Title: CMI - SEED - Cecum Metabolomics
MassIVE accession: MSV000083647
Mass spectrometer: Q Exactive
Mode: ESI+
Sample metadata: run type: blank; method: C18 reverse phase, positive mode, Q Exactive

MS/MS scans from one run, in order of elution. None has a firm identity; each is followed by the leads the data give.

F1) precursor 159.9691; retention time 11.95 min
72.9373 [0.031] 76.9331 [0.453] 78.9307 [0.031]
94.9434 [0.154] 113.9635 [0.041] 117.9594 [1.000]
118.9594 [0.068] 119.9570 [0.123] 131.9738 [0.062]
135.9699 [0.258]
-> Reads as inorganic or metal-containing ion.

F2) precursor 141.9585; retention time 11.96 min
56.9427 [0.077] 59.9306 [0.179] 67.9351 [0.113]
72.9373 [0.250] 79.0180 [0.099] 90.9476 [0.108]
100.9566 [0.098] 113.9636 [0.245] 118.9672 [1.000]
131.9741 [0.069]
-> Reads as inorganic or metal-containing ion.

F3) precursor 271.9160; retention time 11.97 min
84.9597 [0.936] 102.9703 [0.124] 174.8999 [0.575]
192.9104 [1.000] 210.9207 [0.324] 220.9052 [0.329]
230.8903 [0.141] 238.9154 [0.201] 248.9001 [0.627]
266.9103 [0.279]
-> Reads as inorganic or metal-containing ion.

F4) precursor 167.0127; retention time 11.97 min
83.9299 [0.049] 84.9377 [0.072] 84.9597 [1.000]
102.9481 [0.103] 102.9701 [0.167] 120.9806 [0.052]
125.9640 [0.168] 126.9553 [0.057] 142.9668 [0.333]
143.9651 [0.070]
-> Reads as inorganic or metal-containing ion.

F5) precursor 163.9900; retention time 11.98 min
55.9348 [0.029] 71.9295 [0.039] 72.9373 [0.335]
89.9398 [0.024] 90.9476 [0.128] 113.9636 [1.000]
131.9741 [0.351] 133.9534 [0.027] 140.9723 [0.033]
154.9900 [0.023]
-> Reads as inorganic or metal-containing ion.

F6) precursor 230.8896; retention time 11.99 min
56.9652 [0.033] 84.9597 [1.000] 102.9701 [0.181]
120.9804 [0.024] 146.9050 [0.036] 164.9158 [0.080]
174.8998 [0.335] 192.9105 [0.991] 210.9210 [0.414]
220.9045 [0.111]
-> Reads as inorganic or metal-containing ion.

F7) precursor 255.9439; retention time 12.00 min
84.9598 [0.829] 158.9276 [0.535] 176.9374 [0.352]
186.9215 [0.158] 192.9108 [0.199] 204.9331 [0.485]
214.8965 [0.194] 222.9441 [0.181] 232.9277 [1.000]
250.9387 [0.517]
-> Reads as inorganic or metal-containing ion.

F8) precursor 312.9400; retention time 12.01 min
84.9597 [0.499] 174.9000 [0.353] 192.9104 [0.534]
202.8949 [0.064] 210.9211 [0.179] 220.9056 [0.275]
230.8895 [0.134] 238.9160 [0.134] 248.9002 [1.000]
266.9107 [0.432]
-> Reads as inorganic or metal-containing ion.

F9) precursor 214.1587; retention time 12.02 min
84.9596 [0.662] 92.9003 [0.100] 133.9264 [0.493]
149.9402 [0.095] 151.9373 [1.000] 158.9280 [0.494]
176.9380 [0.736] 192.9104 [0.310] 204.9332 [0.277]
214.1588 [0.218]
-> Reads as inorganic or metal-containing ion. This scan alone may not settle the call.

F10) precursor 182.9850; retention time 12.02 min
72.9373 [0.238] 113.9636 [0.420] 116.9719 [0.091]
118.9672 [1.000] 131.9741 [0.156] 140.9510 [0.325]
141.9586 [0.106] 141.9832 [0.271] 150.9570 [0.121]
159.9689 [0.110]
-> Reads as inorganic or metal-containing ion.

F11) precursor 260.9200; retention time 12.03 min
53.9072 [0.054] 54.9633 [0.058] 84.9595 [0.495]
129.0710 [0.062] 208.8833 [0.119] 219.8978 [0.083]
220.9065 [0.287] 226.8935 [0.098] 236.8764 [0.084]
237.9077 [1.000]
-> Reads as inorganic or metal-containing ion.

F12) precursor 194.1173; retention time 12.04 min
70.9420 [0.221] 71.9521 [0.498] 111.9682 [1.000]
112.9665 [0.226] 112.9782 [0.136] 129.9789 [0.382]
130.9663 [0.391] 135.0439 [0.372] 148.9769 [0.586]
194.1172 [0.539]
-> Ion C11H16NO2+, likely [M]+ of C11H16NO2; structure open. Much of the strong signal is not assigned to this ion.

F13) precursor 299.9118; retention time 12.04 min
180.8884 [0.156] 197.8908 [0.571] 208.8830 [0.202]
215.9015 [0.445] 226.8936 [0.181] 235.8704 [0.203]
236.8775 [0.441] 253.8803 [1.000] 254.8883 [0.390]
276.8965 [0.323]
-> Reads as inorganic or metal-containing ion.

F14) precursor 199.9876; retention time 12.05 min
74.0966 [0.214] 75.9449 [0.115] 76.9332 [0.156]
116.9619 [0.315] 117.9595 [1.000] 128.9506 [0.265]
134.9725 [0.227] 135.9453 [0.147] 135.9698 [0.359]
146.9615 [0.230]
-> Reads as inorganic or metal-containing ion.

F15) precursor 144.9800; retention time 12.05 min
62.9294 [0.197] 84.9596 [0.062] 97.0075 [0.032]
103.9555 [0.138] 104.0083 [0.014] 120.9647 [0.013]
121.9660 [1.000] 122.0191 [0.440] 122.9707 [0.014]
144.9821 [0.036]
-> Reads as inorganic or metal-containing ion.

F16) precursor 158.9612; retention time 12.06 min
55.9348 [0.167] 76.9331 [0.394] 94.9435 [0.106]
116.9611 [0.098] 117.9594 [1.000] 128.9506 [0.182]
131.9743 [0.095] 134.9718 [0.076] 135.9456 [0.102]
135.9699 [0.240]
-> Reads as inorganic or metal-containing ion.

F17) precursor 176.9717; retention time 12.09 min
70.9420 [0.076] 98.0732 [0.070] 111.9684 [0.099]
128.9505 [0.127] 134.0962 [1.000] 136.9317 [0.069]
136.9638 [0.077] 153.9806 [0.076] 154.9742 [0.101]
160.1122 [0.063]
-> Reads as inorganic or metal-containing ion.

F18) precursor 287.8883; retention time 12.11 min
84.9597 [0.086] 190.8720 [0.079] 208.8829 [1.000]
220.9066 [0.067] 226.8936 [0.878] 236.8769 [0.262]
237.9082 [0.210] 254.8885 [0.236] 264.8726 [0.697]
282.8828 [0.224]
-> Reads as inorganic or metal-containing ion.

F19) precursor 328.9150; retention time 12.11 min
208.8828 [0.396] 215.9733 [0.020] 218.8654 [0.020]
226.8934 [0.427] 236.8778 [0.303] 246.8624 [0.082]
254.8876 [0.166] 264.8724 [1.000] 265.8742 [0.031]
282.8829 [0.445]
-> Reads as inorganic or metal-containing ion.

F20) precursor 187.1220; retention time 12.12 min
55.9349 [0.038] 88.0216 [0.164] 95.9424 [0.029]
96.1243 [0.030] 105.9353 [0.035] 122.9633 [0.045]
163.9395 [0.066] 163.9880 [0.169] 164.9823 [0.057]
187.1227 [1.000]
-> Reads as inorganic or metal-containing ion.

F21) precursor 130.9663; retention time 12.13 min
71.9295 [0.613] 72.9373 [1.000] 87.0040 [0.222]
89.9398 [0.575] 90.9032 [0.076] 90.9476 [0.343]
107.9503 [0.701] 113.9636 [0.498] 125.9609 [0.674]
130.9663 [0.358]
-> Reads as inorganic or metal-containing ion.

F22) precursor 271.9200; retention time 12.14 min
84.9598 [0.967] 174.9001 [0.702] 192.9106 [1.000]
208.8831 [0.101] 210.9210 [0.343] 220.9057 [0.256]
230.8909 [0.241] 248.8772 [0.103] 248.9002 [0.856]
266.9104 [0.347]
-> Reads as inorganic or metal-containing ion.

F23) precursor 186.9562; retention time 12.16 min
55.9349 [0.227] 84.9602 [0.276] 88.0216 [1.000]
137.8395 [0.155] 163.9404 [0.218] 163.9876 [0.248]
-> Reads as inorganic or metal-containing ion.

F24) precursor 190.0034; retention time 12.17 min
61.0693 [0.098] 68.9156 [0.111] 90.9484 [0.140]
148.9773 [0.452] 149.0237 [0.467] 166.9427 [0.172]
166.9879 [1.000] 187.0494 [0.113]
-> Reads as inorganic or metal-containing ion. This scan alone may not settle the call.

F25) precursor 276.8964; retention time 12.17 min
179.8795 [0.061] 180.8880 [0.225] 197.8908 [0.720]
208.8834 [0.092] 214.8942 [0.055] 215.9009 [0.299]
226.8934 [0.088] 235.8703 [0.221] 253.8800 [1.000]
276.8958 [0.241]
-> Reads as inorganic or metal-containing ion.

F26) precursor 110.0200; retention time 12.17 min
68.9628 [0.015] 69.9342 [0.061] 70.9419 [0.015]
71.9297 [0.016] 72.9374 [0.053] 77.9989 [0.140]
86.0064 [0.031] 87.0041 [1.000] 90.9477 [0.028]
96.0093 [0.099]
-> Likely magnesium adduct ion: MgC2H4N3O+. This scan alone may not settle the call.

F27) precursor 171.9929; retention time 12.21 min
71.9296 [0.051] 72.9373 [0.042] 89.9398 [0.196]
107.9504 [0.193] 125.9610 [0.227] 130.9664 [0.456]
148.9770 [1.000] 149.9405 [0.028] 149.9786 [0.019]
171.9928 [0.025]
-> Reads as inorganic or metal-containing ion.

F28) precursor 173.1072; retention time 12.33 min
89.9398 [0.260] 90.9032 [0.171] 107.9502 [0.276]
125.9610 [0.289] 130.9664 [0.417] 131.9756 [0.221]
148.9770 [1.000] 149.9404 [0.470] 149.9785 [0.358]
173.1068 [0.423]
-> Reads as inorganic or metal-containing ion.

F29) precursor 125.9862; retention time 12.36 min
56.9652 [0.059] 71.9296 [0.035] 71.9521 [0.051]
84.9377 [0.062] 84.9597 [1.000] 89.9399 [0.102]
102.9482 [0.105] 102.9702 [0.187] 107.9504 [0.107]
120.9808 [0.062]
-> Reads as inorganic or metal-containing ion.

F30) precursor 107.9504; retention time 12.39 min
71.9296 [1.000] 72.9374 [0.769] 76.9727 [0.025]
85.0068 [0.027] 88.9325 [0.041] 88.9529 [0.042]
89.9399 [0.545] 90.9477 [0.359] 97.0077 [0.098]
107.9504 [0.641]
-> Reads as inorganic or metal-containing ion.

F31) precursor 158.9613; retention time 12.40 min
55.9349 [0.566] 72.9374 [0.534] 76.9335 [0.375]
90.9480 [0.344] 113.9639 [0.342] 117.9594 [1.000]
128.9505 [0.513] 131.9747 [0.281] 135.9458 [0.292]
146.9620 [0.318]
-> Reads as inorganic or metal-containing ion.
